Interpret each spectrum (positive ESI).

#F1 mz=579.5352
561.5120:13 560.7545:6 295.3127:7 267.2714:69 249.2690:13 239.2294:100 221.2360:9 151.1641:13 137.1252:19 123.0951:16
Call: Composition C37H71O4+; not identified further. This scan alone may not settle the call. Eluted at 24.3 min.

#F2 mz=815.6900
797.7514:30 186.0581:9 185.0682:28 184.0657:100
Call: Tentatively the lipid SM 42:2;O2 (C47H93N2O6P, [M+H]+). The selected precursor is its M+2 isotope peak. Eluted at 23.4 min.

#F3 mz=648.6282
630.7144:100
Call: Tentative composition C42H82NO3+. Another ion of the same compound would help confirm this. Much of the strong signal is not assigned to this ion. Eluted at 24.5 min.

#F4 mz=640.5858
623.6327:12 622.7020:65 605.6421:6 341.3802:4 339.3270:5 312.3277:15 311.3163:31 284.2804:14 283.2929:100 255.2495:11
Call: Tentative composition C39H78NO5+. Much of the strong signal is not assigned to this ion. Eluted at 24.4 min.

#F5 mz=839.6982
821.7454:26 780.6627:22[C47H91NO5P+ (loss of C2H5NO)] 779.6937:31 778.8716:6 656.6193:3 655.6205:3 184.0314:100
Call: Probably SM 44:3;O2, C49H95N2O6P, as [M+H]+. This scan alone may not settle the call. Eluted at 23.3 min.

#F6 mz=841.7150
823.7474:29 782.6467:17 781.6864:25[C48H94O5P+ (loss of CH4N2O)] 780.7092:4 717.7121:4 184.0625:100[C11H8N2O+•]
Call: Probably SM 44:2;O2, C49H97N2O6P, as [M+H]+. This scan alone may not settle the call. Eluted at 24.1 min.

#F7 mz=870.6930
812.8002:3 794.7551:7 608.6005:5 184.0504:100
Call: Tentatively the lipid PC 42:2 (C50H97NO8P, [M]+). This scan alone may not settle the call. Eluted at 24.3 min.

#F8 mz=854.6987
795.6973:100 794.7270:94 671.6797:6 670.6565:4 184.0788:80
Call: Tentative composition C50H97NO7P+. Eluted at 24.1 min.

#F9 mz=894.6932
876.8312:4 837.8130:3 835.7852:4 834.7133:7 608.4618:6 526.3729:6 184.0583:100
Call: Tentative composition C52H97NO8P+. This scan alone may not settle the call. Eluted at 24.2 min.

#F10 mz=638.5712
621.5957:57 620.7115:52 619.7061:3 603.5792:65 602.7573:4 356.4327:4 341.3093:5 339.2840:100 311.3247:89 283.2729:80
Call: Tentative composition C39H76NO5+. Much of the strong signal is not assigned to this ion. Eluted at 23.5 min.

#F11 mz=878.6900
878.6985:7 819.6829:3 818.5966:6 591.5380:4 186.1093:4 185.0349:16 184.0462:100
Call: Tentative composition C52H95NO7P+. The selected precursor is its M+2 isotope peak. Eluted at 23.0 min.

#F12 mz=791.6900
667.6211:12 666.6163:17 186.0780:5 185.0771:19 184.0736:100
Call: Tentatively the lipid PE-Cer 43:0;O2 (C45H93N2O6P, [M+H]+). The selected precursor is its M+2 isotope peak. Eluted at 23.6 min.

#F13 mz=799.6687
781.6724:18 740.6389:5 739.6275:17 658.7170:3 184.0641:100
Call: Likely formula C46H91N2O6P ([M+H]+, ion C46H92N2O6P+). This scan alone may not settle the call. Eluted at 23.0 min.

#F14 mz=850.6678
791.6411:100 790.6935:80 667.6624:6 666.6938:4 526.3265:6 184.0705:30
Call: Tentative composition C50H93NO7P+. This scan alone may not settle the call. Eluted at 23.8 min.

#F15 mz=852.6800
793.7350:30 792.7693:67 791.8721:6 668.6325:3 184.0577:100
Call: Tentative composition C50H95NO7P+. This scan alone may not settle the call. Eluted at 24.1 min.

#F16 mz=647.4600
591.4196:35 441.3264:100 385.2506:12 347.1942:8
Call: Tentatively Irgafos 168, CC(C)(C)c1ccc(OP(Oc2ccc(C(C)(C)C)cc2C(C)(C)C)Oc2ccc(C(C)(C)C)cc2C(C)(C)C)c(C(C)(C)C)c1 (C42H63O3P, [M+H]+). This scan alone may not settle the call. Eluted at 24.7 min.
Chance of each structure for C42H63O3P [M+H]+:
- Irgafos 168, CC(C)(C)c1ccc(OP(Oc2ccc(C(C)(C)C)cc2C(C)(C)C)Oc2ccc(C(C)(C)C)cc2C(C)(C)C)c(C(C)(C)C)c1: 0.56
- tris(2,4-dibutylphenyl) phosphite, CCCCc1ccc(OP(Oc2ccc(CCCC)cc2CCCC)Oc2ccc(CCCC)cc2CCCC)c(CCCC)c1: 0.04
- tris(2,5-dibutylphenyl) phosphite, CCCCc1ccc(CCCC)c(OP(Oc2cc(CCCC)ccc2CCCC)Oc2cc(CCCC)ccc2CCCC)c1: 0.04
- other: 0.36

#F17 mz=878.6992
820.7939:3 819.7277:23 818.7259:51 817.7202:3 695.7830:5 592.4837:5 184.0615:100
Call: Tentative composition C52H97NO7P+. This scan alone may not settle the call. Eluted at 24.0 min.

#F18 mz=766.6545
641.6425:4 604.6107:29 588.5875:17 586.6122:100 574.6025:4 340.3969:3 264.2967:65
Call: Composition C46H88NO7+; not identified further. This scan alone may not settle the call. Eluted at 23.5 min.

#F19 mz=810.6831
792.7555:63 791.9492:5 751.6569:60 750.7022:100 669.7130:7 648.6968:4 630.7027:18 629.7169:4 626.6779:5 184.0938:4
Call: Tentative composition C48H92NO8+. This scan alone may not settle the call. Eluted at 23.5 min.

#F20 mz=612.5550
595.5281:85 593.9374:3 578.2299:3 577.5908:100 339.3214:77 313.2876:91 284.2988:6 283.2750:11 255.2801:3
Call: Tentative composition C37H74NO5+. This scan alone may not settle the call. Eluted at 23.3 min.

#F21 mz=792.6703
614.6239:5[C42H80NO+ (loss of C6H10O6)] 282.2794:12[C18H36NO+] 264.2686:100[C18H34N+] 252.2690:12[C17H34N+]
Call: Probably HexCer 42:2;O2, C48H91NO8, as [M+H-H2O]+. Eluted at 23.5 min.

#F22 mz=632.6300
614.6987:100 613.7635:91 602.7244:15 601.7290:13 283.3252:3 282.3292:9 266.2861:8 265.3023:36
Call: Composition C42H82NO2+; not identified further. This scan alone may not settle the call. Much of the strong signal is not assigned to this ion. Eluted at 24.4 min.

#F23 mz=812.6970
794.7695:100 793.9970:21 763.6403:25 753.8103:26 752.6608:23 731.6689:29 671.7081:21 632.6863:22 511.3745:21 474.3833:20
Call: Composition C48H94NO8+; not identified further. This scan alone may not settle the call. Much of the strong signal is not assigned to this ion. Eluted at 24.6 min.

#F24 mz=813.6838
795.7188:24 784.3433:4 783.4675:4 754.6557:20 753.6384:69 752.6942:5 184.0399:100[C11H6NO2+]
Call: Tentative composition C47H94N2O6P+. This scan alone may not settle the call. Eluted at 23.7 min.

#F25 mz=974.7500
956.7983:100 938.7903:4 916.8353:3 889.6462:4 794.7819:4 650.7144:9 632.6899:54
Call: Tentative composition C54H104NO13+. This scan alone may not settle the call. Much of the strong signal is not assigned to this ion. Eluted at 24.0 min.

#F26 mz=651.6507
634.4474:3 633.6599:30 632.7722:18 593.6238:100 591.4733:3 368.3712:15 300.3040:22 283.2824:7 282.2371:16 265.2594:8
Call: Likely inorganic or metal-containing ion. This scan alone may not settle the call. Eluted at 23.9 min.

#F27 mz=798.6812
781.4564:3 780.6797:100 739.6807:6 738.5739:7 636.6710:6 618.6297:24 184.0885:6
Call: Tentative composition C47H92NO8+. Eluted at 24.0 min.

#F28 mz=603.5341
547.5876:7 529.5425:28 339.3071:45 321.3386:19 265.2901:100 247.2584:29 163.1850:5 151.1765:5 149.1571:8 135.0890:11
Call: Tentative composition C39H71O4+. Eluted at 23.4 min.

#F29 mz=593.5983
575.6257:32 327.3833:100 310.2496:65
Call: Tentative composition C38H77N2O2+. This scan alone may not settle the call. Eluted at 23.9 min.

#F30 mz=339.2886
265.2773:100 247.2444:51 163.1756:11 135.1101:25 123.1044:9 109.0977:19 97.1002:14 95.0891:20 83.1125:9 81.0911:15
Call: Composition C21H39O3+; not identified further. This scan alone may not settle the call. Much of the strong signal is not assigned to this ion. Eluted at 23.4 min.

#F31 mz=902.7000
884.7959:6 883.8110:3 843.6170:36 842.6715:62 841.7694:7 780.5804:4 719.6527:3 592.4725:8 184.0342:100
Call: Tentative composition C54H97NO7P+. This scan alone may not settle the call. Eluted at 23.6 min.

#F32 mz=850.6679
791.6691:12[C49H92O5P+ (loss of CHNO2)] 790.6680:21 564.4998:3 184.0309:100
Call: Tentatively the lipid PC 42:3 (C50H94NO8P, [M+H-H2O]+). This scan alone may not settle the call. Eluted at 23.0 min.

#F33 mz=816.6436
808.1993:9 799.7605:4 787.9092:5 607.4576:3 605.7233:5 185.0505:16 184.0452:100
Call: Tentative composition C46H91NO8P+. This scan alone may not settle the call. Eluted at 23.3 min.

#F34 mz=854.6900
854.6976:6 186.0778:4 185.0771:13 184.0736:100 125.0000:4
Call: Probably PC O-42:4, C50H94NO7P, as [M+H]+. The selected precursor is its M+2 isotope peak. Eluted at 23.9 min.

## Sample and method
Organism or sample type: Homo sapiens
Mass spectrometer: LTQ Velos ETD
Sample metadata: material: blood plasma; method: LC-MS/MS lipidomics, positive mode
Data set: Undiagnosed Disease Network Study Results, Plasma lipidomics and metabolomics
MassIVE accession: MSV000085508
